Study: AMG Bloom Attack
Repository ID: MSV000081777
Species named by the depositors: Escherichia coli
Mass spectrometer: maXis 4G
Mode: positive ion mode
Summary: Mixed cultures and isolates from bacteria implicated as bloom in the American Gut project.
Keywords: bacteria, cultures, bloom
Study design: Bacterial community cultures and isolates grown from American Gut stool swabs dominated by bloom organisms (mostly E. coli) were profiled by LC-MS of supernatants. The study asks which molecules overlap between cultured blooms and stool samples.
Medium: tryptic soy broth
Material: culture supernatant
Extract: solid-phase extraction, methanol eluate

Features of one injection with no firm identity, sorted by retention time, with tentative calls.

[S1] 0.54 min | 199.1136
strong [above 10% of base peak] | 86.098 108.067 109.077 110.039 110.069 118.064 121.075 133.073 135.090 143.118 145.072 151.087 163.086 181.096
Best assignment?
No confident match or formula.

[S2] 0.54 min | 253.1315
strong [above 10% of base peak] | 84.079 107.050 [C7H7O+] 110.070 [C5H8N3+] 111.072 116.071 [C5H10NO2+] 120.080 [C8H10N+] 156.078 167.118 [C9H15N2O+ loss of C2H2N2O2] 195.114 [C10H15N2O2+ loss of CH2N2O] 212.137 234.133 235.121 236.126 237.145
Best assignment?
Best ion formula, uncertain: C11H17N4O3+. A better scan would help confirm this.
Possible structures for C11H16N4O3 [M+H]+ (probability): Histidylproline, NC(Cc1c[nH]cn1)C(=O)N1CCCC1C(=O)O 0.29; Pro-His, O=C(O)C(Cc1cnc[nH]1)NC(=O)C1CCCN1 0.03; not listed 0.68

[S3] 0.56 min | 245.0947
strong [above 10% of base peak] | 125.069 [C6H9N2O+] 181.096 [C9H13N2O2+ loss of CH4OS] 182.101
weak [below 10%] | 84.080 86.096 110.068 120.080 154.073 227.084
What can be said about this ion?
Tentatively Cyclo(L-Pro-OMet), C[S+]([O-])CCC1NC(=O)C2CCCN2C1=O or a related isomer (C10H16N2O3S, [M+H]+). Likely class: Carboxylic acids and derivatives.
Possible structures for C10H16N2O3S [M+H]+ (probability): Cyclo(L-Pro-OMet), C[S+]([O-])CCC1NC(=O)C2CCCN2C1=O 0.61; not listed 0.39

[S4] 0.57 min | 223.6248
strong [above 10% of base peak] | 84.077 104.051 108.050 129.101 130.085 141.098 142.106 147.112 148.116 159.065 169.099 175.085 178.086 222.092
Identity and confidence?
Unassigned.

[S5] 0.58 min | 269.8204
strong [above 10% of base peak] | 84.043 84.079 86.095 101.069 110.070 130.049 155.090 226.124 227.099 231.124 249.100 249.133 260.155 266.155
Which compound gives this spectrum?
No annotation.

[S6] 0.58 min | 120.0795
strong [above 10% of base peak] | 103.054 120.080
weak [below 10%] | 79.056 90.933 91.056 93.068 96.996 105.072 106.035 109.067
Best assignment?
The ion is C8H10N+. A better scan would help confirm this.

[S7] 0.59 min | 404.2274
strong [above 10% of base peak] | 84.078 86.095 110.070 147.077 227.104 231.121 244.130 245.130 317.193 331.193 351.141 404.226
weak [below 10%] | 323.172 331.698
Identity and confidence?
By mass alone: 86.095 C5H12N+.

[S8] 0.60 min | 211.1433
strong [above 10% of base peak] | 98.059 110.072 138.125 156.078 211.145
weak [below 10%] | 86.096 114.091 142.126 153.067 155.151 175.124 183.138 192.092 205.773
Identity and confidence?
Best ion formula, uncertain: C11H19N2O2+. A better scan would help confirm this.

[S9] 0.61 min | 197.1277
strong [above 10% of base peak] | 84.079 103.052 [C8H7+ loss of C2H10N2O2] 120.080 [C8H10N+ loss of C2H7NO2] 121.084 147.111 197.130 [precursor]
weak [below 10%] | 101.108 104.056 123.939 128.078 129.098 130.063 130.084 [C6H12NO2+ loss of C4H5N] 154.073
Identity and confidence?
Best ion formula, uncertain: C10H17N2O2+. A better scan would help confirm this.

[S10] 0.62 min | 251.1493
strong [above 10% of base peak] | 86.095 [C5H12N+] 110.070 [C5H8N3+] 251.150 [precursor]
weak [below 10%] | 82.051 93.043 [C5H5N2+] 111.075 129.097 136.075 [C8H10NO+] 138.064 166.048 170.107 178.135 211.144 [C11H19N2O2+ loss of CN2] 223.154 [C11H19N4O+ loss of CO]
Which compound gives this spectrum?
Best ion formula, uncertain: C12H19N4O2+. Likely class: Carboxylic acids and derivatives.

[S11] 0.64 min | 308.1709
strong [above 10% of base peak] | 125.070 [C6H9N2O+] 167.118 [C9H15N2O+] 195.113 [C10H15N2O2+] 308.172 [precursor]
weak [below 10%] | 86.095 98.060 [C5H8NO+] 110.073 114.064 154.068 165.066 166.098 168.122 196.115 291.134
Which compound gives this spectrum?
C14H22N5O3+; most likely C14H21N5O3 as [M+H]+. No structure assigned.

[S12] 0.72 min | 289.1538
strong [above 10% of base peak] | 86.096 [C5H12N+] 105.068 [C8H9+] 289.154 [precursor]
weak [below 10%] | 84.079 [C5H10N+] 95.057 102.053 103.053 [C8H7+] 148.077 162.072 185.159 209.090 [C10H13N2O3+ loss of C6H8] 211.144 274.187 287.129
Best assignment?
Best ion formula, uncertain: C16H21N2O3+. A better scan would help confirm this.

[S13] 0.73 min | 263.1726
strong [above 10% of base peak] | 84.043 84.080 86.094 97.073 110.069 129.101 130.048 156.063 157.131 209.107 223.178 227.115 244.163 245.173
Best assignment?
By mass alone: 84.080 C5H10N+.

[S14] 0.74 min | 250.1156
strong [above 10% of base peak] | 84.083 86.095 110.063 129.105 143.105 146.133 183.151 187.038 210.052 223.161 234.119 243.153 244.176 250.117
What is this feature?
The ion is C10H17N3NaO3+. Another ion of the same compound would help confirm this. Some main peaks are unassigned, so the spectrum may be mixed.

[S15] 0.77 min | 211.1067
strong [above 10% of base peak] | 85.037 86.094 98.058 [C5H8NO+] 113.039 [C9H5+ loss of CH10N2O3] 113.071 [C5H9N2O+ loss of C5H6O2] 113.105 123.094 141.101 [C7H13N2O+ loss of C3H2O2] 142.103 155.149 169.097 [C8H13N2O2+ loss of C2H2O] 183.148 211.106 [precursor]
weak [below 10%] | 138.090 [C8H12NO+ loss of C2H3NO2]
Best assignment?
The ion is C10H15N2O3+. Likely class: Carboxylic acids and derivatives. A better scan would help confirm this.
Possible structures for C10H14N2O3 [M+H]+ (probability): 1-acetyl-3-(2-methylpropylidene)piperazine-2,5-dione, CC(=O)N1CC(=O)NC(=CC(C)C)C1=O 0.11; not listed 0.89

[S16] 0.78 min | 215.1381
strong [above 10% of base peak] | 86.095 [C5H12N+] 113.071 [C5H9N2O+] 141.100 142.100 169.133 [C9H17N2O+ loss of CH2O2] 187.136 197.126
weak [below 10%] | 87.100 119.077 126.125 143.070 [C7H11O3+ loss of C3H8N2] 170.134 171.106 198.129
Identity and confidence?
C10H19N2O3+; most likely C10H18N2O3 as [M+H]+. No structure assigned.

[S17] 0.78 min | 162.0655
strong [above 10% of base peak] | 120.054 [C6H6N3+ loss of C2H2O] 162.065 [precursor]
weak [below 10%] | 112.028 119.028 143.010 143.077 144.052 158.985
Annotation?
C8H8N3O+; most likely C8H7N3O as [M+H]+. No structure assigned. A better scan would help confirm this.
Possible structures for C8H7N3O [M+H]+ (probability): 4-Acetylimidazo[4,5-c]pyridine, CC(=O)c1nccc2nc[nH]c12 0.12; 1-(7H-pyrrolo[2,3-d]pyrimidin-2-yl)ethanone, CC(=O)c1ncc2cc[nH]c2n1 0.05; not listed 0.83

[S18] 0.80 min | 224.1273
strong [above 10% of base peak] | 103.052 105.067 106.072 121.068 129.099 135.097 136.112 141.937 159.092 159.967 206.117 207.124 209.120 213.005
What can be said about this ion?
The ion is C12H18NO3+. A better scan would help confirm this. Some main peaks are unassigned, so the spectrum may be mixed.

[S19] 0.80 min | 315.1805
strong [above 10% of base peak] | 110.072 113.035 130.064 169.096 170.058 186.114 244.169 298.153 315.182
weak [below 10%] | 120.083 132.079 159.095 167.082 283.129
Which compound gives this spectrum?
Best ion formula, uncertain: C16H27O6+. This spectrum alone may not be enough to confirm it.

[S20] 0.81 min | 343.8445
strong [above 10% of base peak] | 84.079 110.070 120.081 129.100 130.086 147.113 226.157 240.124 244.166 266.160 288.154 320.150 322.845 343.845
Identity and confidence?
By mass alone: 84.079 C5H10N+.

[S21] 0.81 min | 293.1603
strong [above 10% of base peak] | 84.080 [C5H10N+] 110.073 110.092 129.102 [C6H13N2O+] 134.068 136.078 156.081 [C11H10N+] 204.150 [C12H18N3+ loss of C2H3NO3] 219.159 [C12H19N4+ loss of C2H2O3] 247.155 [C13H19N4O+ loss of CH2O2] 248.158 260.149 275.150 [C14H19N4O2+ loss of H2O] 293.163 [precursor]
Which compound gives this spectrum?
C14H21N4O3+; most likely C14H20N4O3 as [M+H]+. No structure assigned. A better scan would help confirm this.

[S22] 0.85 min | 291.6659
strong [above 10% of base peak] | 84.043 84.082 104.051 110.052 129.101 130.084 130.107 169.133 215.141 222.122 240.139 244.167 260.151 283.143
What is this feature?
By mass alone: 84.082 C5H10N+.

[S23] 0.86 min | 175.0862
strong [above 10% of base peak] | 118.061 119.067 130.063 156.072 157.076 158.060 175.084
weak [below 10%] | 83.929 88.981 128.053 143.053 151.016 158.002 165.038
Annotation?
Mass differences fit NH3 to 158.060, H2O to 157.076, CH3NO to 130.063.

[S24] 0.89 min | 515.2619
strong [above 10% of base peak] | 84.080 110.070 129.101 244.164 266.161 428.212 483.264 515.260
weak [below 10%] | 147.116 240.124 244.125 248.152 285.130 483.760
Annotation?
By mass alone: 84.080 C5H10N+.

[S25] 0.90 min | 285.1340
strong [above 10% of base peak] | 110.069 120.079 [C8H10N+] 212.118 [C13H14N3+ loss of C2H3NO2] 285.134 [precursor]
weak [below 10%] | 82.051 83.056 93.043 95.056 121.085 130.061 [C4H8N3O2+] 166.059 [C7H8N3O2+] 187.087 [C11H11N2O+ loss of C4H6N2O] 257.139 [C14H17N4O+ loss of CO] 268.105 [C15H14N3O2+ loss of NH3]
Best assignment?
The ion is C15H17N4O2+.

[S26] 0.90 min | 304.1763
strong [above 10% of base peak] | 98.059 [C5H8NO+] 217.132 [C13H17N2O+ loss of C2H5N3O] 245.128 [C14H17N2O2+ loss of CH5N3] 304.176 [precursor]
weak [below 10%] | 91.055 [C7H7+] 120.078 144.081 [C10H10N+] 172.113 [C12H14N+] 175.085 [C10H11N2O+] 188.070 [C11H10NO2+] 200.107 [C13H14NO+] 201.111 246.131 287.149 [C15H19N4O2+ loss of NH3]
Identity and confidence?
[M+H]+ of C15H21N5O2; probably N=C(N)NCCCC1NC(=O)C(Cc2ccccc2)NC1=O or a near isomer. Likely class: Carboxylic acids and derivatives.
Possible structures for C15H21N5O2 [M+H]+ (probability): N=C(N)NCCCC1NC(=O)C(Cc2ccccc2)NC1=O 0.72; not listed 0.28

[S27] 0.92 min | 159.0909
strong [above 10% of base peak] | 130.064 [C9H8N+ loss of CH3N] 132.080 [C9H10N+ loss of HCN] 159.090 [precursor]
weak [below 10%] | 105.064 106.997 115.057 116.052 117.054 118.059 125.974 131.069 133.083 142.064 [C10H8N+ loss of NH3] 143.069
What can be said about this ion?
C10H11N2+; most likely C10H10N2 as [M+H]+. No structure assigned. A better scan would help confirm this.
Possible structures for C10H10N2 [M+H]+ (probability): 1,2,3,4-tetrahydropyrrolo[2,3-b]indole, c1ccc2c3c([nH]c2c1)NCC3 0.31; 2-(1H-indol-3-yl)ethanimine, N=CCc1c[nH]c2ccccc12 0.05; not listed 0.64

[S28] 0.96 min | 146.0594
strong [above 10% of base peak] | 91.054 [C7H7+ loss of C2HNO] 118.064 [C8H8N+ loss of CO] 146.059 [precursor]
weak [below 10%] | 86.091 91.099 109.075 117.060 118.135 119.070 122.019 123.044 128.051 133.086 144.088
What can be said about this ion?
The ion is C9H8NO+. Likely class: Indoles and derivatives. A better scan would help confirm this.

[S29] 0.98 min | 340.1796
strong [above 10% of base peak] | 86.096 [C5H12N+] 110.071 [C5H8N3+] 120.081 [C8H10N+] 129.102 [C6H13N2O+] 130.048 147.076 155.093 [C6H11N4O+] 171.109 227.101 244.128 249.100 266.121 288.113 323.145
Identity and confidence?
[M+H]+ of C18H21N5O2; probably Alogliptin, Cn1c(=O)cc(N2CCCC(N)C2)n(Cc2ccccc2C#N)c1=O or a near isomer. A better scan would help confirm this.
Possible structures for C18H21N5O2 [M+H]+ (probability): Alogliptin, Cn1c(=O)cc(N2CCCC(N)C2)n(Cc2ccccc2C#N)c1=O 0.44; not listed 0.56
